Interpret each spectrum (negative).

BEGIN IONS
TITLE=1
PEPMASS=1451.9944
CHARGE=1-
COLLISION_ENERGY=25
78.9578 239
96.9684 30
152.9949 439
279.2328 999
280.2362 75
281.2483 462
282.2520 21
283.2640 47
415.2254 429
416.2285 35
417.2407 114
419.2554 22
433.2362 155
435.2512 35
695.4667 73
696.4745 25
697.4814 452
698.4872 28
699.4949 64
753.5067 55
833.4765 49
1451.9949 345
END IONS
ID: Best ion formula, uncertain: C81H145O17P2-. Elutes at 954 s.
Peaks: 152.9949: C3H6O5P-; 279.2328: C18H31O2-; 281.2483: C18H33O2-; 283.2640: C18H35O2-; 415.2254: C21H36O6P-; 417.2407: C21H38O6P-; 433.2362: C21H38O7P-; 1451.9949: C81H145O17P2- (precursor)

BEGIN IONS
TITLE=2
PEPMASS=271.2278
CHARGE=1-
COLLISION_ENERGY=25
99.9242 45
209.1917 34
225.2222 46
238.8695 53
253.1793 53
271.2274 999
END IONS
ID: Best ion formula, uncertain: C16H31O3-. This scan alone may not settle the call. Elutes at 956 s.

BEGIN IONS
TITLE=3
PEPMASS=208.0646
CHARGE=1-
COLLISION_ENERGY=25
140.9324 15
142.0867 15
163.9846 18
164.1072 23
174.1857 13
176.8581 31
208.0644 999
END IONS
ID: Best ion formula, uncertain: C7H14NO4S-. This scan alone may not settle the call. Elutes at 955 s.

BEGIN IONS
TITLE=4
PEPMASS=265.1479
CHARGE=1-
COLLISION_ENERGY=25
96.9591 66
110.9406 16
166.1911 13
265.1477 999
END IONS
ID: Best ion formula, uncertain: C12H25O4S-. Elutes at 956 s.
Peaks: 96.9591: HO4S- loss of C12H24; 265.1477: C12H25O4S- (precursor)
Ranked candidates for C12H26O4S [M-H]-: Dodecyl sulfate, CCCCCCCCCCCCOS(=O)(=O)O 30%; none of these 70%

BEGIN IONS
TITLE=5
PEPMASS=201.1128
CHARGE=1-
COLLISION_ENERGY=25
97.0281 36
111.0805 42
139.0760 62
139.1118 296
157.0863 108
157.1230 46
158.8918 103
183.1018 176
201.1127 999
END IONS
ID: [M-H]- of C10H18O4; a weak lead is Sebacic acid, O=C(O)CCCCCCCCC(=O)O or something close to it. Elutes at 953 s.
Peaks: 111.0805: C7H11O- loss of C3H6O3; 139.0760: C8H11O2- loss of C2H6O2; 139.1118: C9H15O- loss of CH2O3; 157.0863: C8H13O3- loss of C2H4O; 157.1230: C9H17O2- loss of CO2; 183.1018: C10H15O3- loss of H2O; 201.1127: C10H17O4- (precursor)
Ranked candidates for C10H18O4 [M-H]-: Sebacic acid, O=C(O)CCCCCCCCC(=O)O 33%; none of these 67%

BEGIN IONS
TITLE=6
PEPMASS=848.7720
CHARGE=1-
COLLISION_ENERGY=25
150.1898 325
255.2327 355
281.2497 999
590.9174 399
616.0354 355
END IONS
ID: Best ion formula, uncertain: C53H102NO6-. Elutes at 955 s.

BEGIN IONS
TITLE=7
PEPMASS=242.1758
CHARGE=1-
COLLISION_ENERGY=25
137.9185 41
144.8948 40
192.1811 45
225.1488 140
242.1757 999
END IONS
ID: C13H24NO3-; most likely C13H25NO3 as [M-H]-. No structure assigned. Likely class: Fatty Acyls. This scan alone may not settle the call. Elutes at 955 s.
Peaks: 225.1488: C13H21O3- loss of NH3; 242.1757: C13H24NO3- (precursor)

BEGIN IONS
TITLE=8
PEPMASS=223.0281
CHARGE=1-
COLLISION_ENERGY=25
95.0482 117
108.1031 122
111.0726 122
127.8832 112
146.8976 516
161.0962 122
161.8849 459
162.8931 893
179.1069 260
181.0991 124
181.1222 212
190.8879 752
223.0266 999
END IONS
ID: Reads as inorganic or metal-containing ion. The spectrum may be mixed. Elutes at 953 s.

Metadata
Instrument: Thermo Q Exactive Plus Orbitrap
Preparation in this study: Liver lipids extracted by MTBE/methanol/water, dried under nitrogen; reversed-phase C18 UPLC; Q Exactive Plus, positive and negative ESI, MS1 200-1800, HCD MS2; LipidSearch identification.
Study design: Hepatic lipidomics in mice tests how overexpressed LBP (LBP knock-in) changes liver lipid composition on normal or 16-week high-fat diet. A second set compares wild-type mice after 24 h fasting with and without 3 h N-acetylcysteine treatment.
Run type: pooled QC
Method: negative mode, reversed phase C18
This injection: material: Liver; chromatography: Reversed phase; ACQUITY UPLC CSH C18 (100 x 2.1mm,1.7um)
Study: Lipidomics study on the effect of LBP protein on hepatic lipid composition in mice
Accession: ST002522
